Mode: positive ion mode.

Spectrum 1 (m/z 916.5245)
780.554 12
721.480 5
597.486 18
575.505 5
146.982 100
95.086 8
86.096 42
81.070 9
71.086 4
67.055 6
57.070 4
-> Formula: undetermined. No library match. Retention time: 6.0 min.

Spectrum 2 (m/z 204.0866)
204.087 14 C8H14NO5+ precursor
181.951 11
163.940 16
163.003 9
146.961 8
145.049 6 C6H9O4+ (loss of C2H5NO)
139.982 13
128.951 9
117.055 3
85.028 8 C4H5O2+
84.960 8
60.045 100 C2H6NO+
-> Ion formula probably C8H14NO5+. This spectrum alone may not be enough to confirm it. Retention time: 8.4 min.
Ranked candidates: N-Acetyl-glucopyranosylamine, CC(=O)NC1OC(CO)C(O)C(O)C1O as [M+H-H2O]+ 7% | CC(=O)NC1=CC(O)C(O)C(CO)O1 as [M+H]+ 4% | not listed 89%

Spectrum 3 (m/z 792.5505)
652.538 10
651.534 32 C43H71O4+
185.077 13
184.073 100 C5H15NO4P+
146.982 8
145.101 3
131.086 8 C10H11+
119.086 3
117.070 6 C9H9+
105.070 9 C8H9+
95.085 17 C7H11+
93.070 10 C7H9+
91.054 11 C7H7+
86.097 17 C5H12N+
85.101 7 C6H13+
83.085 3
81.070 13 C6H9+
79.054 12 C6H7+
71.086 15 C5H11+
67.055 10 C5H7+
57.070 13 C4H9+
55.055 3
-> Ion formula probably C45H79NO8P+. Likely class: Glycerophospholipids. Retention time: 2.7 min.

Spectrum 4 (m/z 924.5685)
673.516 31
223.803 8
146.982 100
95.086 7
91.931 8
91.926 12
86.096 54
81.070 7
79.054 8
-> Formula: undetermined. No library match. Retention time: 3.8 min.

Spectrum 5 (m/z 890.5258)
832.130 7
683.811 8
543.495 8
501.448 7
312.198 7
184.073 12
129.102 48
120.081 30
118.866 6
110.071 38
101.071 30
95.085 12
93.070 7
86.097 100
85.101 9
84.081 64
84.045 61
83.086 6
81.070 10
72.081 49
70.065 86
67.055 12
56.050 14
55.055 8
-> Formula: undetermined. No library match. Retention time: 2.2 min.

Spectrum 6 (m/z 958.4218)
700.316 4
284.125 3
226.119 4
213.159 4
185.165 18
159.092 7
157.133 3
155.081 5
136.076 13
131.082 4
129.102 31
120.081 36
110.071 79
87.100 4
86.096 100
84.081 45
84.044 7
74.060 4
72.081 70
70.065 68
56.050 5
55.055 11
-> Formula: undetermined. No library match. Retention time: 2.1 min.

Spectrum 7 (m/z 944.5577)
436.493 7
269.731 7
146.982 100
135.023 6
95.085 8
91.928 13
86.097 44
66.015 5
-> Formula: undetermined. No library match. Retention time: 6.1 min.

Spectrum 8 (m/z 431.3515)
431.350 36 C28H47O3+ precursor
403.346 5
226.951 10
221.117 8 C13H17O3+
217.125 5
207.100 10
193.086 20 C11H13O3+
191.107 5 C12H15O2+
189.091 9 C12H13O2+
179.071 7 C10H11O3+
167.070 100 C9H11O3+
158.964 21
151.076 20 C9H11O2+
116.868 4
95.086 6 C7H11+
90.977 22
81.070 8 C6H9+
71.086 23 C5H11+
57.070 10 C4H9+
-> Ion formula probably C28H47O3+. Retention time: 3.3 min.
Ranked candidates for C28H46O3 [M+H]+: CC(=CCC1=C(O)C(C)=C(C)C(=O)C1=O)CCCC(C)CCCC(C)CCCC(C)C 28% | CC1=C(C)C2=C(CCC(C)(CCCC(C)CCCC(C)CCCC(C)C)O2)C(=O)C1=O 16% | COC1=C(CC=C(C)CCCC(C)CCCC(C)CCCC(C)C)C(=O)C(C)=CC1=O 4% | not listed 52%

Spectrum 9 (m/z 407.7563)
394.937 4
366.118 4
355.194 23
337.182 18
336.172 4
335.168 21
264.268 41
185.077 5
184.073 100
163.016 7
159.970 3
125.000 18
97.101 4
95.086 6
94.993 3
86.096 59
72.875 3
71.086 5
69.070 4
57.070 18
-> Formula: undetermined. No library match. Retention time: 2.5 min.

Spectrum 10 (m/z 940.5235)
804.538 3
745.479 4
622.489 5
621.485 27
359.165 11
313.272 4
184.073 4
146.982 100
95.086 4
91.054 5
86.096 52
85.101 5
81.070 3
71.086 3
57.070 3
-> Formula: undetermined. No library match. Retention time: 2.4 min.

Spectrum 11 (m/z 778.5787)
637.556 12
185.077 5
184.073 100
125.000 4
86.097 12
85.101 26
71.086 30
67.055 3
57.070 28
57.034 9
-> Formula: undetermined. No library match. Retention time: 2.7 min.

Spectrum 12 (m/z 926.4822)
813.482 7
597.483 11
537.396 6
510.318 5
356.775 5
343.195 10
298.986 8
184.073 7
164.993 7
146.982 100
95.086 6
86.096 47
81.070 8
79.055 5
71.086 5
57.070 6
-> Formula: undetermined. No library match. Retention time: 6.1 min.

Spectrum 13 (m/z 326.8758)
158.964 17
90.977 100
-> Likely inorganic or metal-containing ion. Retention time: 4.8 min.

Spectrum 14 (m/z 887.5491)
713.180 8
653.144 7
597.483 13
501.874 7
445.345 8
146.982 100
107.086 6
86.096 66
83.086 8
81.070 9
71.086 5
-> Formula: undetermined. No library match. Retention time: 4.2 min.

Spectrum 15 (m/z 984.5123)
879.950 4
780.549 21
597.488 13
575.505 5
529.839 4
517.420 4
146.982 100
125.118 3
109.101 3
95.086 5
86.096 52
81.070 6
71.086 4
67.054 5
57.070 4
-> Formula: undetermined. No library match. Retention time: 5.2 min.

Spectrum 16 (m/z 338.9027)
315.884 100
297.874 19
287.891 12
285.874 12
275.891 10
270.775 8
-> Likely inorganic or metal-containing ion. Retention time: 6.7 min.

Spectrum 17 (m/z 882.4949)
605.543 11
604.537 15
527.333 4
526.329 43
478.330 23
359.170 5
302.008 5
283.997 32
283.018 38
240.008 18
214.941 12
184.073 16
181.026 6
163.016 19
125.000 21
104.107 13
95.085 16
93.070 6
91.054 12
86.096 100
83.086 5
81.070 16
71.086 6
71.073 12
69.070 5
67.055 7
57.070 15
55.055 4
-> Formula: undetermined. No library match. Retention time: 2.4 min.

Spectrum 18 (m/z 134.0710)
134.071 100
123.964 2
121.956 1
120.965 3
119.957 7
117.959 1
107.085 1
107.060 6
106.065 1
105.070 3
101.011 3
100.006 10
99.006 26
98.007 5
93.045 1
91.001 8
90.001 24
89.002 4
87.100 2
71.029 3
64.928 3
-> Composition C7H8N3+; not identified further. This scan alone may not settle the call. Retention time: 2.4 min.

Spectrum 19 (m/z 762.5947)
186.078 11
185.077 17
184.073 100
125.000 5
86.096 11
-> Probably PC 34:1, C42H82NO8P, as [M+H]+. The selected precursor is its M+2 isotope peak. Retention time: 5.9 min.

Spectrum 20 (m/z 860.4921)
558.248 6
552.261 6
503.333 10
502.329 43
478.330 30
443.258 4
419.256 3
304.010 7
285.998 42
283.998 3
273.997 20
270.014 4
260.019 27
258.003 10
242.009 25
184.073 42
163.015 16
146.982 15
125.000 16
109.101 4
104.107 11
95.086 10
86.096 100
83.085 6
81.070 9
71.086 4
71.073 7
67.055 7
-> Formula: undetermined. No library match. Retention time: 6.0 min.

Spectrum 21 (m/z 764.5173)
623.504 18 C41H67O4+
186.078 7
185.077 19
184.073 100 C5H15NO4P+
125.000 3
95.086 7 C7H11+
93.070 6 C7H9+
91.054 4
86.097 13 C5H12N+
85.101 3
81.070 10 C6H9+
79.054 5 C6H7+
71.086 8 C5H11+
67.055 6 C5H7+
57.070 9 C4H9+
-> Ion formula probably C43H75NO8P+. Likely class: Glycerophospholipids. Retention time: 5.7 min.
